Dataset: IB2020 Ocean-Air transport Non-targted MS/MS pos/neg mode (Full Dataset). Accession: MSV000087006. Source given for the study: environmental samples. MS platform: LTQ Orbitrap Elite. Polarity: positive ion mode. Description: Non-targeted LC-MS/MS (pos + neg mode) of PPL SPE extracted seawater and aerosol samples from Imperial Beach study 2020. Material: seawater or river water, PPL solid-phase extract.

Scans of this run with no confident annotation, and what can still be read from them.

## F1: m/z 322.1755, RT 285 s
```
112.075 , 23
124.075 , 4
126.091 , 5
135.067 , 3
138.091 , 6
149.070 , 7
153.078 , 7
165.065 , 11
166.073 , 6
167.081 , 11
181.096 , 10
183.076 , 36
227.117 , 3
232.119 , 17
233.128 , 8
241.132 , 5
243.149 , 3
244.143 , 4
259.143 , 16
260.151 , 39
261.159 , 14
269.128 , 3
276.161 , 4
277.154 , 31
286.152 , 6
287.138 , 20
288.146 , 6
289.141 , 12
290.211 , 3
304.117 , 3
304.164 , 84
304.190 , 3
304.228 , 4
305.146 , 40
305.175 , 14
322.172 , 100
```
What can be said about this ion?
Mass differences fit H2O to 304.164, H2O + NH3 to 287.138, CH3NO to 277.154. Low-mass fragments fit 167.081 C8H11N2O2+, 138.091 C8H12NO+, 126.091 C7H12NO+, 124.075 C7H10NO+, 112.075 C6H10NO+.

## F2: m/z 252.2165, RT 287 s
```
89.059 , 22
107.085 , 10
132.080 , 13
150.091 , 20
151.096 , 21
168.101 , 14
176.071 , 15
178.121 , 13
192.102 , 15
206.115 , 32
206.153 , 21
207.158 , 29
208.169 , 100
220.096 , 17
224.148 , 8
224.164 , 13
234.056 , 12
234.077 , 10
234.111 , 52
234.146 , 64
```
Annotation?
Ion formula C12H30NO4+; adduct and structure open. This scan alone may not settle the call.

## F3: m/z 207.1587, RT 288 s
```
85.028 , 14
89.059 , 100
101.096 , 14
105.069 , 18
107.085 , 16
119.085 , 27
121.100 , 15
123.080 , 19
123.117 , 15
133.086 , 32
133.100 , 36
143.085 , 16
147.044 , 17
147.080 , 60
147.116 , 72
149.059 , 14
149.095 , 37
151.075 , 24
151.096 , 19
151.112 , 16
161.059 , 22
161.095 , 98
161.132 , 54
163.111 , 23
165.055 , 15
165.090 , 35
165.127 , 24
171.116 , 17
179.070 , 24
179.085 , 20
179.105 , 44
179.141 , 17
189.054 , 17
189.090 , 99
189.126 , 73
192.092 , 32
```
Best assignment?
Ion formula C10H23O4+; adduct and structure open. This scan alone may not settle the call.

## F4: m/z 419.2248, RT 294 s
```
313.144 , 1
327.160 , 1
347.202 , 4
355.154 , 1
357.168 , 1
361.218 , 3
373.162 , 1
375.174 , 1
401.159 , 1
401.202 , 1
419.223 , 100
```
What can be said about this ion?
C18H36NaO9+; most likely C18H36O9 as [M+Na]+. No structure assigned. This scan alone may not settle the call. Confidence 0.90.
Ranked candidates for C18H36O9 [M+Na]+: CCCCOCCOCCOCCOCCOCCOCCOCC(=O)O 0.36; none of these 0.64
Peaks: 347.202 C15H32NaO7+ (loss of C3H4O2); 361.218 C16H34NaO7+ (loss of C2H2O2); 419.223 C18H36NaO9+ (precursor)

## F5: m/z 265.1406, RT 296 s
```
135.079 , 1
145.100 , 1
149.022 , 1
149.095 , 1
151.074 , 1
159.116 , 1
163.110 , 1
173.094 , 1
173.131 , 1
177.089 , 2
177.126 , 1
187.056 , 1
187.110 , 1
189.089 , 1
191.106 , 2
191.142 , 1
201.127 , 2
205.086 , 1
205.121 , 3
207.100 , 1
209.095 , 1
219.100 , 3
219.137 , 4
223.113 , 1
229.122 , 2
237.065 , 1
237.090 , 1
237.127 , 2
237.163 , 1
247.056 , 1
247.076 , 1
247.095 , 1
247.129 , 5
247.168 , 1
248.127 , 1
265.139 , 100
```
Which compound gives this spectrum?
Ion formula probably C13H22NaO4+. This spectrum alone may not be enough to confirm it.

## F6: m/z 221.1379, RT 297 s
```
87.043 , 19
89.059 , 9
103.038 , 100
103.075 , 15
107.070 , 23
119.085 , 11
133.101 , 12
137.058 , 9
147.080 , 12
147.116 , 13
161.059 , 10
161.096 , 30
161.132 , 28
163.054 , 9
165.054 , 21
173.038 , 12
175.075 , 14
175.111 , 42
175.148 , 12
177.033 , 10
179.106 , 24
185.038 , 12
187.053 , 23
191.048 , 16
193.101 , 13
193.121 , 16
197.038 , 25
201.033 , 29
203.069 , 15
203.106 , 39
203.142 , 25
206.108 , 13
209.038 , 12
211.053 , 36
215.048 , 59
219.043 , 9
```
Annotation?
Low-mass fragments fit 107.070 C4H11O3+, 103.075 C5H11O2+, 103.038 C4H7O3+, 89.059 C4H9O2+, 87.043 C4H7O2+.

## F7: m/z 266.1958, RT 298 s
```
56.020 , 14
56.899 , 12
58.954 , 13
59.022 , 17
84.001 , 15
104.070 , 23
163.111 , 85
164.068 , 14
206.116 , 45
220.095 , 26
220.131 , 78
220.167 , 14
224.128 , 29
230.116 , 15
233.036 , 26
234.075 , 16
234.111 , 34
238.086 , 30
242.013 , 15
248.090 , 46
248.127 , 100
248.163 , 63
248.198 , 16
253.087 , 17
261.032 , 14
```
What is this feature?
Ion formula probably C12H28NO5+. This ion alone may not settle the call.

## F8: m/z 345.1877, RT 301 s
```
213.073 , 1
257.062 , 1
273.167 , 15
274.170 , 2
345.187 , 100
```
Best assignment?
Ion formula probably C15H30NaO7+. Confidence 0.54.
Peaks: 213.073 C8H14NaO5+; 273.167 C12H26NaO5+ (loss of C3H4O2); 345.187 C15H30NaO7+ (precursor)

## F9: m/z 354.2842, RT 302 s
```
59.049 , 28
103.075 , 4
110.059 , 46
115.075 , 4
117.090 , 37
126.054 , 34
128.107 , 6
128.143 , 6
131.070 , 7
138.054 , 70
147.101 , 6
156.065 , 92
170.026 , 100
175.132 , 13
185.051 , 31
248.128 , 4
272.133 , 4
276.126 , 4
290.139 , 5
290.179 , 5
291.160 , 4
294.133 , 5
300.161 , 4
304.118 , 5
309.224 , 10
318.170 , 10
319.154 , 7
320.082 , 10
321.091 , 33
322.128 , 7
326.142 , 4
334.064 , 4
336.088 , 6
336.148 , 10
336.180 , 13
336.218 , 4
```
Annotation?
Ion formula C17H40NO6+; adduct and structure open. This scan alone may not settle the call.

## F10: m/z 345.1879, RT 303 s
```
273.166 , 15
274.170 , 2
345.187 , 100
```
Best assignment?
C15H30NaO7+; most likely C15H30O7 as [M+Na]+. No structure assigned. Confidence 0.99.
Ranked candidates for C15H30O7 [M+Na]+: CCCCOCCOCCOCCOCCOCCC(=O)O 0.49; none of these 0.51
Peaks: 273.166 C12H26NaO5+ (loss of C3H4O2); 345.187 C15H30NaO7+ (precursor)

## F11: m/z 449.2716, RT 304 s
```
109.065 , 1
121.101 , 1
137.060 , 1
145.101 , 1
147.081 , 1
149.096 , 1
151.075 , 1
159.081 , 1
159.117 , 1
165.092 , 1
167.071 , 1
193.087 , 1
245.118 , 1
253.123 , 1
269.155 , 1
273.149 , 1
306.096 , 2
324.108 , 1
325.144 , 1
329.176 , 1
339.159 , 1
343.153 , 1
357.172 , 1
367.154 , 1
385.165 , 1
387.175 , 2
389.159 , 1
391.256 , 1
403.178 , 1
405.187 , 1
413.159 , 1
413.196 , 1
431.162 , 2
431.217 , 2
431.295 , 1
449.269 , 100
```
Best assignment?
Ion formula C20H42NaO9+; adduct and structure open. This ion alone may not settle the call.

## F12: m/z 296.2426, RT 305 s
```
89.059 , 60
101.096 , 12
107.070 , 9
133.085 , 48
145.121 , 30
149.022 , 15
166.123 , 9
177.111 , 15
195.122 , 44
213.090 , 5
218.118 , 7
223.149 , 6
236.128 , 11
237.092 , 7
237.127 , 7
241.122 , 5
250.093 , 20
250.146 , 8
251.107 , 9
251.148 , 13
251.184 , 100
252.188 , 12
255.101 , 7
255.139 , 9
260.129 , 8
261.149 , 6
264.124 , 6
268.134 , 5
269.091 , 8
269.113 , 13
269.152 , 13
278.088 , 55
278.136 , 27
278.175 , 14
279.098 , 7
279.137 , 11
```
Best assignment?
Ion formula probably C14H34NO5+. This ion alone may not settle the call. Confidence 0.50.
Peaks: 89.059 C4H9O2+; 101.096 C6H13O+; 107.070 C4H11O3+; 133.085 C6H13O3+; 145.121 C8H17O2+; 195.122 C8H19O5+; 251.184 C12H27O5+ (loss of C2H7N)

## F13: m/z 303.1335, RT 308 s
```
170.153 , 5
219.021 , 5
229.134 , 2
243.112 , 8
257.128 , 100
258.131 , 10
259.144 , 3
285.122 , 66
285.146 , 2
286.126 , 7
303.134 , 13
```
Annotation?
C16H19N2O4+; most likely C16H18N2O4 as [M+H]+. No structure assigned. Confidence 0.86.
Ranked candidates for C16H18N2O4 [M+H]+: C=CC1=C(C)C(=CC2=C(C)C(CCC(=O)O)C(=O)N2)NC1=O 0.08; CCC1=C(C)C(=O)NC1=CC1=NC(=O)C(CCC(=O)O)=C1C (in silico) 0.03; none of these 0.89
Peaks: 243.112 C14H15N2O2+ (loss of C2H4O2); 257.128 C15H17N2O2+ (loss of CH2O2); 285.122 C16H17N2O3+ (loss of H2O); 303.134 C16H19N2O4+ (precursor)

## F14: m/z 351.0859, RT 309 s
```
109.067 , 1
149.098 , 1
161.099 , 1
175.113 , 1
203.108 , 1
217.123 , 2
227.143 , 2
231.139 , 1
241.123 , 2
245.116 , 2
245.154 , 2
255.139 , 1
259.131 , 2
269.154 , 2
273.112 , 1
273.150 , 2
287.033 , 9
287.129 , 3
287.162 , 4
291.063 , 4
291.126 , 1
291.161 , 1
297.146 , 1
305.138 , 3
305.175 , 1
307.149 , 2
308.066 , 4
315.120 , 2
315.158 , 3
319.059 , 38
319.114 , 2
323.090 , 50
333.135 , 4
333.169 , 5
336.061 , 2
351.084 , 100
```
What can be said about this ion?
Formula candidates: C20H15O6+ 0.90. If right, neutral C20H14O6, [M+H]+. Under C20H15O6+: peaks explained: 323.090 C19H15O5+, 319.059 C19H11O5+, 291.063 C18H11O4+. Mass differences fit CO to 323.090, CH4O to 319.059.

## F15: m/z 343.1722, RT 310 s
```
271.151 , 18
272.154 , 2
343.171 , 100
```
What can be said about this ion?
C15H28NaO7+; most likely C15H28O7 as [M+Na]+. No structure assigned. Confidence 0.78.
Ranked candidates for C15H28O7 [M+Na]+: C=CC(=O)OCCOCCOCCOCCOCCOCC 0.10; C=CC(=O)OC(C)COCC(COCC(C)O)OCC(C)O 0.10; C=CC(=O)OCC(O)COCCCCCCOCC(O)CO 0.05; C=CC(=O)OCCOCC(COCCOC)COCCOC 0.03; none of these 0.72
Peaks: 271.151 C12H24NaO5+ (loss of C3H4O2); 343.171 C15H28NaO7+ (precursor)

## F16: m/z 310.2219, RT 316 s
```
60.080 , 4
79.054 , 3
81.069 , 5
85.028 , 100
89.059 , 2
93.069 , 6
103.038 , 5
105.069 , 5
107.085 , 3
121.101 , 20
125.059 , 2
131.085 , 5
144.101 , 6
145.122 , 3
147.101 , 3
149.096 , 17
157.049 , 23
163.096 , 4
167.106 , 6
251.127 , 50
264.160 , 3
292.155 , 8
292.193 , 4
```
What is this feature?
Low-mass fragments fit 103.038 C4H7O3+, 93.069 C7H9+, 85.028 C4H5O2+, 81.069 C6H9+.
